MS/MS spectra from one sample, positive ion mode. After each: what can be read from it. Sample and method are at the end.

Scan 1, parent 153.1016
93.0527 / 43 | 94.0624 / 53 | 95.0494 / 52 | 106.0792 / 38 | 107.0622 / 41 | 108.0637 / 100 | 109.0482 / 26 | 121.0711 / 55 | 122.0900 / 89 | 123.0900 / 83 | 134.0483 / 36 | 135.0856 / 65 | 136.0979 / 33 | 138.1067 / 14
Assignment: Best ion formula, uncertain: C8H13N2O+. Some main peaks are unassigned, so the spectrum may be mixed. Eluted at 5.1 min.

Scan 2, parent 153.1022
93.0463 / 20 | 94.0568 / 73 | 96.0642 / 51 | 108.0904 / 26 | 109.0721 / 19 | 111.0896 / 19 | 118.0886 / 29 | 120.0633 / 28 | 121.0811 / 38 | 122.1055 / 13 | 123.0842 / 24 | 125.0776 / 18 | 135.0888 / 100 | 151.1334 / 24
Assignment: Best ion formula, uncertain: C8H13N2O+. This scan alone may not settle the call. Some main peaks are unassigned, so the spectrum may be mixed. Eluted at 5.1 min.

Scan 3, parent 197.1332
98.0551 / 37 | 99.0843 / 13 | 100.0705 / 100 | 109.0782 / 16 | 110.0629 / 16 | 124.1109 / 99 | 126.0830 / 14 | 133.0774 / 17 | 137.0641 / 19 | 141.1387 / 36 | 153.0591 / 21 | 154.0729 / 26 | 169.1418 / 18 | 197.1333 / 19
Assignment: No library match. No formula scored well. Eluted at 5.8 min.

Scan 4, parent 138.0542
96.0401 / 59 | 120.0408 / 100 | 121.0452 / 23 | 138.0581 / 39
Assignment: Best ion formula, uncertain: C7H8NO2+. Eluted at 5.9 min.

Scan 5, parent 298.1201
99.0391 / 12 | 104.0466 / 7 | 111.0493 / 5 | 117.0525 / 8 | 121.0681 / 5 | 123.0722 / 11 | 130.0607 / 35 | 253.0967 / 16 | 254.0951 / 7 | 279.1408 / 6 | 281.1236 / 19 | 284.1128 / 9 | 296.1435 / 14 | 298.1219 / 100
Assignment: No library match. No formula scored well. Losses from the precursor: CH3NO to 253.0967. By mass alone: 117.0525 C5H9O3+. Eluted at 6.0 min.

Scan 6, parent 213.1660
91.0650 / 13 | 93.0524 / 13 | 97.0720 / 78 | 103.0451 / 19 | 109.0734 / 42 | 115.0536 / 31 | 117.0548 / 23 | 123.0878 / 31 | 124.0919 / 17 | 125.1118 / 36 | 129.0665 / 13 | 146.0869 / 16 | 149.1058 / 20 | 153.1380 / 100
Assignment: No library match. No formula scored well. Eluted at 6.1 min.

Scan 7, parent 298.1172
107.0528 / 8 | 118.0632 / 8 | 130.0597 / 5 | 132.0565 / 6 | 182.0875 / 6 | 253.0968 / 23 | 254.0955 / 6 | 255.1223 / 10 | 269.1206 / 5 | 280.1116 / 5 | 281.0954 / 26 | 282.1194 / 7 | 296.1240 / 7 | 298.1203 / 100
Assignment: Best ion formula, uncertain: C16H16N3O3+. This scan alone may not settle the call. Eluted at 6.1 min.

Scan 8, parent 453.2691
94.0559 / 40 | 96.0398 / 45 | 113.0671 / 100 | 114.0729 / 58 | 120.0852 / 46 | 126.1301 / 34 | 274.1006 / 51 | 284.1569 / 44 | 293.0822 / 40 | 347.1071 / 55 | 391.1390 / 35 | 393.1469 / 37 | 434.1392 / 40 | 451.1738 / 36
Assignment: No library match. No formula scored well. Eluted at 6.1 min.

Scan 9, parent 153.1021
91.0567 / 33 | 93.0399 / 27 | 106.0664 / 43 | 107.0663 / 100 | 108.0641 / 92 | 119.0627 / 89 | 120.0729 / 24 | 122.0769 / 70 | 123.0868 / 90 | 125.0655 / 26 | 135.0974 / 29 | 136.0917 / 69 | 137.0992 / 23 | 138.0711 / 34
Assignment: Best ion formula, uncertain: C8H13N2O+. This scan alone may not settle the call. Some main peaks are unassigned, so the spectrum may be mixed. Eluted at 6.3 min.

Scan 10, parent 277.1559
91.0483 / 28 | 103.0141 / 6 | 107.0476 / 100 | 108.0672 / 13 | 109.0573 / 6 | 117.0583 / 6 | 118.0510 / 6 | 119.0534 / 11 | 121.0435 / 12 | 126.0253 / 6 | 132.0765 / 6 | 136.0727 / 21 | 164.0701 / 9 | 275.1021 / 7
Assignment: Best ion formula, uncertain: C15H21N2O3+. (p = 0.57). Eluted at 7.1 min.
Peaks:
164.0701 C9H10NO2+
118.0510 C4H8NO3+
107.0476 C7H7O+
103.0141 C2H3N2O3+
91.0483 C2H7N2O2+
Candidates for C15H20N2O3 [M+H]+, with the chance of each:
Cyclo(Tyr-Leu), CC(C)CC1NC(=O)C(Cc2ccc(O)cc2)NC1=O: 21%
other: 79%

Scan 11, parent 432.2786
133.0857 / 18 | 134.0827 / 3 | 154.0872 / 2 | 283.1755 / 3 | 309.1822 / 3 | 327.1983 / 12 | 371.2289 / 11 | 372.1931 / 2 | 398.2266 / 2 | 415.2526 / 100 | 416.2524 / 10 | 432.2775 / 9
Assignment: [M+NH4]+ of C18H38O10; best candidate, uncertain: Nonaethylene glycol, OCCOCCOCCOCCOCCOCCOCCOCCOCCO. (p = 0.54). Eluted at 7.2 min.
Peaks:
432.2775 precursor
415.2526 C18H39O10+ loss of NH3
371.2289 C16H35O9+ loss of C2H7NO
327.1983 C14H31O8+
133.0857 C6H13O3+
Candidates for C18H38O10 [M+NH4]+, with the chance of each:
Nonaethylene glycol, OCCOCCOCCOCCOCCOCCOCCOCCOCCO: 54%
other: 46%

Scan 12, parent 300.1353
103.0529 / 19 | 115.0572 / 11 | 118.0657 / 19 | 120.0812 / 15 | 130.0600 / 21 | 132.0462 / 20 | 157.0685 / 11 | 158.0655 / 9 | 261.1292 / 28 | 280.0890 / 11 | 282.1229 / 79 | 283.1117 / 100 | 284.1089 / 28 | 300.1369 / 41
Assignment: The ion is C16H18N3O3+. This scan alone may not settle the call. Eluted at 7.2 min.

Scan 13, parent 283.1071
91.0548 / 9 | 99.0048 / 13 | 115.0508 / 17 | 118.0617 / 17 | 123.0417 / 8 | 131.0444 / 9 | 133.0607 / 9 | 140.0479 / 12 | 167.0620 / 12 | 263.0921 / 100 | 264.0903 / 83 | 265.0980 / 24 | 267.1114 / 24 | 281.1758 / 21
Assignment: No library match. No formula scored well. Losses from the precursor: H2O to 265.0980. Eluted at 7.4 min.

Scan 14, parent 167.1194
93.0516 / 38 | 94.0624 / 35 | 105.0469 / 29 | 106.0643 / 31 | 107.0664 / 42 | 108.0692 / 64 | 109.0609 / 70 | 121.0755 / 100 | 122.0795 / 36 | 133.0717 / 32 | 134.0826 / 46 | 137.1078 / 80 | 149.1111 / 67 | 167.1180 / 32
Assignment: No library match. No formula scored well. Losses from the precursor: CH2O to 137.1078. By mass alone: 137.1078 C8H13N2+. Eluted at 7.4 min.

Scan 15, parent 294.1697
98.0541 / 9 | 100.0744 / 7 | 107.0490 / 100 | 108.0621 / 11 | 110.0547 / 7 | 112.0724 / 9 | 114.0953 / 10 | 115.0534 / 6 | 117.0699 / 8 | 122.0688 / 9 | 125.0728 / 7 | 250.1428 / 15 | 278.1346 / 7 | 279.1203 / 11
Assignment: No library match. Candidate ion formulas, none certain: C16H24NO4+ 0.27. By mass alone: 117.0699 C9H9+. Eluted at 7.5 min.

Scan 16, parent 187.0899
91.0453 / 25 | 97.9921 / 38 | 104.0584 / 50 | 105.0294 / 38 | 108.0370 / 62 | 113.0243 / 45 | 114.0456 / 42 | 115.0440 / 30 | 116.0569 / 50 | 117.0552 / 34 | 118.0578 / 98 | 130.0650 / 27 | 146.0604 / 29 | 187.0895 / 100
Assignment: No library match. No formula scored well. Eluted at 8.1 min.

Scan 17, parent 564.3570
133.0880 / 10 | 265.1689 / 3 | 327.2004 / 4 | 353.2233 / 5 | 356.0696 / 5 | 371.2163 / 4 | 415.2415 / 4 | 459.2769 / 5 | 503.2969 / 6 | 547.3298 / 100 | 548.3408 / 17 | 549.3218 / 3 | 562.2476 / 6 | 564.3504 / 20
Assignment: Likely dodecaethylene glycol, OCCOCCOCCOCCOCCOCCOCCOCCOCCOCCOCCOCCO (C24H50O13, [M+NH4]+). Likely class: Organooxygen compounds. This scan alone may not settle the call. (p = 0.72). Eluted at 8.3 min.
Peaks:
564.3504 precursor
547.3298 C24H51O13+ loss of NH3
459.2769 C20H43O11+ (piece *OCCOCCOCCOCCOCCOCCOCCOCCOCCOCCO)
Candidates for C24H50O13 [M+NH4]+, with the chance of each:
dodecaethylene glycol, OCCOCCOCCOCCOCCOCCOCCOCCOCCOCCOCCOCCO: 72%
other: 28%

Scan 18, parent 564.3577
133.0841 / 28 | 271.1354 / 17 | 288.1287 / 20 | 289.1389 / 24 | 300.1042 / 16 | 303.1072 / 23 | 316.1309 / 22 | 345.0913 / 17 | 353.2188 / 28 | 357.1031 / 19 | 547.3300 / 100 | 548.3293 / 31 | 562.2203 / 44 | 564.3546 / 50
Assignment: Best ion formula, uncertain: C24H54NO13+. This scan alone may not settle the call. Eluted at 8.4 min.

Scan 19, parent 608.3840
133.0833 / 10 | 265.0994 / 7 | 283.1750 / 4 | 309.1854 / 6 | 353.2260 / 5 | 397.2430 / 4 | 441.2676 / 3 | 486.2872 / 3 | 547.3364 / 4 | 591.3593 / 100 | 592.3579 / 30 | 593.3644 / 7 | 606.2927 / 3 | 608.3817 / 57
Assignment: Best ion formula, uncertain: C26H58NO14+. (p = 0.75). Eluted at 8.6 min.
Peaks:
608.3817 precursor
592.3579 C25H54NO14+ loss of CH4
591.3593 C26H55O14+ loss of NH3
309.1854 C21H25O2+

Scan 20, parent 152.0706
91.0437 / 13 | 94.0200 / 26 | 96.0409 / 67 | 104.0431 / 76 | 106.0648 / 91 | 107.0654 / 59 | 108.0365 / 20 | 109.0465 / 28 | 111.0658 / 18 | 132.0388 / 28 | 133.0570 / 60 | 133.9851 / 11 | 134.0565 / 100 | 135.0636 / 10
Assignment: Ion C8H10NO2+, likely [M+H]+ of C8H9NO2; structure open. Some main peaks are unassigned, so the spectrum may be mixed. Eluted at 8.6 min.

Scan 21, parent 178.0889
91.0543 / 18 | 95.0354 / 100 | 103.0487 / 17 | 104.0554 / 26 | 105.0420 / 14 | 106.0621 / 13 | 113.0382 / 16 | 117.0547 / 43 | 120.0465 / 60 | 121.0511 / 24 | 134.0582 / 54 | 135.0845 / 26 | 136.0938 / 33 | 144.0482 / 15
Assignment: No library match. No formula scored well. Losses from the precursor: HNCO to 135.0845. Eluted at 8.9 min.

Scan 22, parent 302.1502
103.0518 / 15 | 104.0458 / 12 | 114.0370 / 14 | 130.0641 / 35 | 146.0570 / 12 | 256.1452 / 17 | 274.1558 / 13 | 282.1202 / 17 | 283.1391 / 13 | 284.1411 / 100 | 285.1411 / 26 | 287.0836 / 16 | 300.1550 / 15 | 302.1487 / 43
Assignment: Ion C16H20N3O3+, likely [M+H]+ of C16H19N3O3; structure open. This scan alone may not settle the call. (p = 0.75). Eluted at 9.2 min.
Peaks:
302.1487 precursor
284.1411 C16H18N3O2+ loss of H2O
274.1558 C15H20N3O2+ loss of CO
256.1452 C15H18N3O+ loss of CH2O2
146.0570 C4H8N3O3+
130.0641 C9H8N+

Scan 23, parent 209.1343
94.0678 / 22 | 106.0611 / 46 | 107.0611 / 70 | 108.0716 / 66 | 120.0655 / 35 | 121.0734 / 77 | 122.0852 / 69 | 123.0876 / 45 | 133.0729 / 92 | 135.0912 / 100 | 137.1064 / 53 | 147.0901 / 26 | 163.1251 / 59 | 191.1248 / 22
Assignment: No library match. No formula scored well. Losses from the precursor: H2O to 191.1248. Eluted at 9.4 min.

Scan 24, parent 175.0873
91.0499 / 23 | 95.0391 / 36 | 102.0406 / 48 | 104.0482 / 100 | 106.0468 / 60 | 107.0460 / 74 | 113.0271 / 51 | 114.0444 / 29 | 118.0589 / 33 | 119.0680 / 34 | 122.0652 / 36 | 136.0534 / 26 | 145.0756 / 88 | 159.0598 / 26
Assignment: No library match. No formula scored well. Losses from the precursor: CH2O to 145.0756. Eluted at 9.7 min.

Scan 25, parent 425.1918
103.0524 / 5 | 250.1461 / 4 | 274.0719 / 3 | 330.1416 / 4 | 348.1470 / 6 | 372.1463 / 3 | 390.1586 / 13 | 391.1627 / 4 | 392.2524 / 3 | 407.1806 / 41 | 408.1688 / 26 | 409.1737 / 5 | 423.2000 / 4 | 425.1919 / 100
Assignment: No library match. Candidate ion formulas, none certain: C24H26N4NaO2+ 0.24; C17H33N2O8S+ 0.14. Losses from the precursor: NH3 to 408.1688, H2O to 407.1806. Eluted at 10.0 min.

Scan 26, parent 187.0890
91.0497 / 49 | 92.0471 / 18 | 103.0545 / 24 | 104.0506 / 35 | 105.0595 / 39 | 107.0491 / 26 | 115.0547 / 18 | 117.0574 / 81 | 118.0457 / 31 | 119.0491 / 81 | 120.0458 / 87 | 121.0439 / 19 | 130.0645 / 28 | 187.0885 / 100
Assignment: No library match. No formula scored well. Eluted at 10.4 min.

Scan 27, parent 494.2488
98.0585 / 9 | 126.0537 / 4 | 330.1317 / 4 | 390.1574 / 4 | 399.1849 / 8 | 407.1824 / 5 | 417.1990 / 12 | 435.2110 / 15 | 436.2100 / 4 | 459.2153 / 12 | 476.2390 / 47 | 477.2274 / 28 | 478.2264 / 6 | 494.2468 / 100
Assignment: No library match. No formula scored well. Losses from the precursor: H2O to 476.2390, H2O + NH3 to 459.2153. Eluted at 10.4 min.

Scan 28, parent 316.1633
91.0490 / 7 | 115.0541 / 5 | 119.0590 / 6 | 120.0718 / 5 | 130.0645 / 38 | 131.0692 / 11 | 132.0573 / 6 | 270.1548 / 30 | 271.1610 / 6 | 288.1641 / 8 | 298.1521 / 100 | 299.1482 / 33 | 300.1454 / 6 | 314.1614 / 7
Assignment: Ion C17H22N3O3+, likely [M+H]+ of C17H21N3O3; structure open. (p = 0.84). Eluted at 10.6 min.
Peaks:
298.1521 C17H20N3O2+ loss of H2O
130.0645 C9H8N+
119.0590 C7H7N2+
115.0541 C9H7+
91.0490 C2H7N2O2+

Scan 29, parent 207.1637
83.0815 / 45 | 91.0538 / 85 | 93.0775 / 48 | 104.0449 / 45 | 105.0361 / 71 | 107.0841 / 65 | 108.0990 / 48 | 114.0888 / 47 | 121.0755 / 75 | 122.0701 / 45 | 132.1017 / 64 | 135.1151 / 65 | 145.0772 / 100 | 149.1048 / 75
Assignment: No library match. No formula scored well. Eluted at 10.7 min.

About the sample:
Sample origin: Bacillus axarquiensis
Mass spectrometer: micrOTOF-Q II
Preparation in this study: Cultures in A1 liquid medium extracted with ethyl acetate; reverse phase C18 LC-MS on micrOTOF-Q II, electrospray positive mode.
Run details: extract: ethyl acetate; insecticidal activity class: C; material: bacterial culture extract; method: C18 reverse phase, ESI positive, micrOTOF-Q II; medium: A1 liquid medium
Dataset: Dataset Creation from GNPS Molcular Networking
Keywords: Marine, Bacteria
